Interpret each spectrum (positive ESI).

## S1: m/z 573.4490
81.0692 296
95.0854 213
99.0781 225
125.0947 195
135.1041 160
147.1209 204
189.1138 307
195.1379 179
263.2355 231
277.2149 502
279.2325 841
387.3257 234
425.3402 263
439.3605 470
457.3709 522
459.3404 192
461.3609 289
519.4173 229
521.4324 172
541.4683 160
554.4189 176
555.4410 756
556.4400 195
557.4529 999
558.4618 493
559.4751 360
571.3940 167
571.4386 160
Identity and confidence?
Composition C36H61O5+; not identified further. This scan alone may not settle the call. Retention time: 7.5 min.

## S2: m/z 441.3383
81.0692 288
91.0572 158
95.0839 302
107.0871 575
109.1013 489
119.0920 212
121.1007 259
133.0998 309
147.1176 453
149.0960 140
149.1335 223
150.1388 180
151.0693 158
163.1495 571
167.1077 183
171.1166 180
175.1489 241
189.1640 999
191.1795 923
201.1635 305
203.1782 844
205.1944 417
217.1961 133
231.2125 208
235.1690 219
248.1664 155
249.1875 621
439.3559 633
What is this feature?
Small ions: 171.1166 C13H15+, 149.0960 C10H13O+, 147.1176 C11H15+, 121.1007 C9H13+, 109.1013 C8H13+, 81.0692 C6H9+. Retention time: 6.2 min.

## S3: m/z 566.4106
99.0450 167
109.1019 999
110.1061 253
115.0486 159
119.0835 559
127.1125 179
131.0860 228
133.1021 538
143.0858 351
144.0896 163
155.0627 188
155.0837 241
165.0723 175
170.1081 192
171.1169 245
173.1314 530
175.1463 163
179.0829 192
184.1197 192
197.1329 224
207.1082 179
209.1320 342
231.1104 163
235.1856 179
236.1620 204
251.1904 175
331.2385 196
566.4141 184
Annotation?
Small ions: 171.1169 C13H15+, 143.0858 C11H11+, 131.0860 C10H11+, 127.1125 C8H15O+, 109.1019 C8H13+. Retention time: 7.2 min.

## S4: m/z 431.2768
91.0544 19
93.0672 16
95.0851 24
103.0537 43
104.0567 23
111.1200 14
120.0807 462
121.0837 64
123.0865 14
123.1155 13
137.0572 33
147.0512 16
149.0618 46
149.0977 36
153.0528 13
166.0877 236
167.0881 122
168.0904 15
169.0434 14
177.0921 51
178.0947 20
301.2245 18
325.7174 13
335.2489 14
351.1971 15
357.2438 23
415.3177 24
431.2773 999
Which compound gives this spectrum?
Small ions: 120.0807 C8H10N+, 103.0537 C8H7+, 95.0851 C7H11+. Retention time: 6.5 min.

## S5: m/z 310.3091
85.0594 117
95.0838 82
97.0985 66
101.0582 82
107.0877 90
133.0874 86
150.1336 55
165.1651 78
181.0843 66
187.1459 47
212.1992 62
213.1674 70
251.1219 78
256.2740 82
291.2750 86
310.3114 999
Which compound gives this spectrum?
Best ion formula, uncertain: C20H40NO+. This scan alone may not settle the call. Retention time: 7.3 min.

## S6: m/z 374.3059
81.0703 13 C6H9+
83.0863 39 C6H11+
85.0565 22
95.0847 23 C7H11+
97.0921 19
107.0802 19
109.1001 58
110.0605 293 C6H8NO+
111.0620 27
115.0638 16
118.0750 19
123.1205 19
135.0948 13
151.1474 18 C11H19+
166.0600 15
171.1001 18
177.1641 15 C13H21+
192.1066 18
217.1148 15
256.2648 13
265.2517 40 C18H33O+
273.2229 12
293.2053 15
317.2675 14
328.2678 43
331.3043 15
355.2679 14
374.3076 999 C24H40NO2+ precursor
What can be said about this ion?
Ion C24H40NO2+, likely [M+H]+ of C24H39NO2; structure open. Retention time: 7.5 min.

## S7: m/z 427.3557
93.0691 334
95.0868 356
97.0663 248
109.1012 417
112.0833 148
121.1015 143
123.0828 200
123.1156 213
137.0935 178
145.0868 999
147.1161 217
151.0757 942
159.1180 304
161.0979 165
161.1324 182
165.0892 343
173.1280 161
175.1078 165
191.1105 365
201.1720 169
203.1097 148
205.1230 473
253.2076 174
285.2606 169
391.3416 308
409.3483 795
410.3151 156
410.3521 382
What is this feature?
Best ion formula, uncertain: C29H47O2+. This scan alone may not settle the call. Much of the strong signal is not assigned to this ion. Retention time: 7.2 min.

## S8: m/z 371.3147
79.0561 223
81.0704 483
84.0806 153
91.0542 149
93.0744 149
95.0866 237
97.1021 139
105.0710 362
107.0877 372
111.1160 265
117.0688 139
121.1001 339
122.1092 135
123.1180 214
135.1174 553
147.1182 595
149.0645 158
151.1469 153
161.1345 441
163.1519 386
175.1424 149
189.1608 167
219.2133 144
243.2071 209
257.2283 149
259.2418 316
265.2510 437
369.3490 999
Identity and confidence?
Small ions: 135.1174 C10H15+, 91.0542 C7H7+, 84.0806 C5H10N+, 81.0704 C6H9+. Retention time: 7.1 min.

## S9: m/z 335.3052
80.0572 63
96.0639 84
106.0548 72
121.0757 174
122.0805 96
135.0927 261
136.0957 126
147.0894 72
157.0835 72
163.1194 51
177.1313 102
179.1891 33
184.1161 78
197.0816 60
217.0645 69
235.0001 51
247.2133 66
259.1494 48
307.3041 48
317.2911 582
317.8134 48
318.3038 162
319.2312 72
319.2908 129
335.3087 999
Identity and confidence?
Small ions: 122.0805 C4H12NO3+, 121.0757 C7H9N2+. Retention time: 7.5 min.

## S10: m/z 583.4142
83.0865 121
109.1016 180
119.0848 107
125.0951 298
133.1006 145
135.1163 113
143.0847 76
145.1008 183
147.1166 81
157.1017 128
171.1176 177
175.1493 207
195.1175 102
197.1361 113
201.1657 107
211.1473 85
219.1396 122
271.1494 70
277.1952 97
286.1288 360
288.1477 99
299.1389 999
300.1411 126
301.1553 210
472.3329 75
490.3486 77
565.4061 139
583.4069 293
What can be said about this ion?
Small ions: 171.1176 C13H15+, 157.1017 C12H13+, 147.1166 C11H15+, 145.1008 C11H13+, 135.1163 C10H15+, 133.1006 C10H13+, 119.0848 C9H11+, 109.1016 C8H13+. Retention time: 7.4 min.

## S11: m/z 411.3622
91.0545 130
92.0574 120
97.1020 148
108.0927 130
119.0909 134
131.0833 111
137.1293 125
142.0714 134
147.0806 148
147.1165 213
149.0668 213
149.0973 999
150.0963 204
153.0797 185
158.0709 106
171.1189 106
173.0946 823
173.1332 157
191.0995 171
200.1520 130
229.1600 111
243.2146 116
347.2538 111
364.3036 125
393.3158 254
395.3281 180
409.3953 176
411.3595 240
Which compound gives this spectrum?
Composition C29H47O+; not identified further. This scan alone may not settle the call. Retention time: 6.9 min.

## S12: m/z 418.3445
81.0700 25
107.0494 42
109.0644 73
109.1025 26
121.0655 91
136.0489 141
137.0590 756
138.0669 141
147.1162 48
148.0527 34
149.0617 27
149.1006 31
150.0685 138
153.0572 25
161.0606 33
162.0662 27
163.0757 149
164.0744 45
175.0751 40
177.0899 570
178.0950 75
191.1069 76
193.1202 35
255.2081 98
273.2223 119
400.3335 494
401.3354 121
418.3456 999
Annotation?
Precursor loses H2O to 400.3335. Small ions: 147.1162 C11H15+, 121.0655 C8H9O+, 107.0494 C7H7O+. Formula candidates: C25H44N3O2+, score 0.11. Retention time: 6.9 min.

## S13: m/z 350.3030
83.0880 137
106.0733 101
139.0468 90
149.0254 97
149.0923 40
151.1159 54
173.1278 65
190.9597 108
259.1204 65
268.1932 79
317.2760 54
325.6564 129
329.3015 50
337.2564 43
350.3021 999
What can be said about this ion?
Composition C20H41NNaO2+; not identified further. This ion alone may not settle the call. Retention time: 6.6 min.

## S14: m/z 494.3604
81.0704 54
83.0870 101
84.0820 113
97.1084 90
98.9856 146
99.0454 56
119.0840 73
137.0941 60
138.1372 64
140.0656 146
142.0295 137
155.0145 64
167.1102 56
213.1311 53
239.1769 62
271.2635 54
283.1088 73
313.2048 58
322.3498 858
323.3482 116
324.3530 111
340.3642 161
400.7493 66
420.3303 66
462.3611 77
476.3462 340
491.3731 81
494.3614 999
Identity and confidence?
Composition C25H53NO6P+; not identified further. Retention time: 6.4 min.

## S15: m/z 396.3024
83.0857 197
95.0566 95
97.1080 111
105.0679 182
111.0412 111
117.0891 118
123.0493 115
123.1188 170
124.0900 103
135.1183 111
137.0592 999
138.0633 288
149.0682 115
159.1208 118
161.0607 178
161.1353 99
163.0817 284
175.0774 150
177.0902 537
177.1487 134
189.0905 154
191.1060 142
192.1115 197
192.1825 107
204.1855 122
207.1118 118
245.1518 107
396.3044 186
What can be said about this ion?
Small ions: 83.0857 C6H11+. Retention time: 7.6 min.

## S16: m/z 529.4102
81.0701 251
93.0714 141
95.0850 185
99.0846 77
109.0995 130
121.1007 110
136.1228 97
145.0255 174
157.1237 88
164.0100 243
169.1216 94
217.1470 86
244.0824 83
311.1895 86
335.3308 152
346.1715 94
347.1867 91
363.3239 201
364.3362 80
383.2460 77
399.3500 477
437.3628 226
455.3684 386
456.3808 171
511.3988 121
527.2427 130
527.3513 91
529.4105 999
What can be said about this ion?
Best ion formula, uncertain: C30H57O7+. Retention time: 6.3 min.

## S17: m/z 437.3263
79.0532 114
81.0716 229
83.0852 127 C6H11+
85.0665 194
91.0519 132
93.0695 114 C7H9+
95.0860 287 C7H11+
97.1022 109 C7H13+
105.0678 80
109.1000 327
119.0871 147
121.1015 75 C9H13+
123.0809 80 C8H11O+
133.0993 163
145.0980 170
147.1189 158
149.1329 191 C11H17+
159.1016 999 C8H15O3+
160.1040 246
173.1306 191
243.2126 140
261.2216 473 C18H29O+
262.2298 140 C18H30O+•
335.2582 589 C21H35O3+
336.2638 132
419.3143 475 C26H43O4+
420.3218 108 C26H44O4+•
437.3300 144 C26H45O5+ precursor
Identity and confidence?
Composition C26H45O5+; not identified further. This scan alone may not settle the call. Retention time: 7.1 min.

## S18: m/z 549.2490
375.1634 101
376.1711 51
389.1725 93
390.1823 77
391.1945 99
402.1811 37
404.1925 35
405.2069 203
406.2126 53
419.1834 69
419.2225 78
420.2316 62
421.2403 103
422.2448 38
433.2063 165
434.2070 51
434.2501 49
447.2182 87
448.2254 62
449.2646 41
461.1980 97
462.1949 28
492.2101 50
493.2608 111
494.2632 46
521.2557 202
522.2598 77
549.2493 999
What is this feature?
Precursor loses CO to 521.2557. Retention time: 6.2 min.

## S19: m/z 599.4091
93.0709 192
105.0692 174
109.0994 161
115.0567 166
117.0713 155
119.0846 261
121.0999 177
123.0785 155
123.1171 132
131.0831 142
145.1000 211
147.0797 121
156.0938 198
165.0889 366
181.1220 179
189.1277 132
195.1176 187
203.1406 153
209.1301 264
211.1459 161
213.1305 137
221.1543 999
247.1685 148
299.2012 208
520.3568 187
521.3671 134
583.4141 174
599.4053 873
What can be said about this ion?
Small ions: 123.1171 C9H15+, 105.0692 C8H9+. Retention time: 7.1 min.

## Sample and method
Source: Homo sapiens
MS platform: maXis
Method: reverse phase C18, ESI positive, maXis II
Extract: methanol-water (1:1)
Clinical group: healthy
Material: feces
Data set: twin study
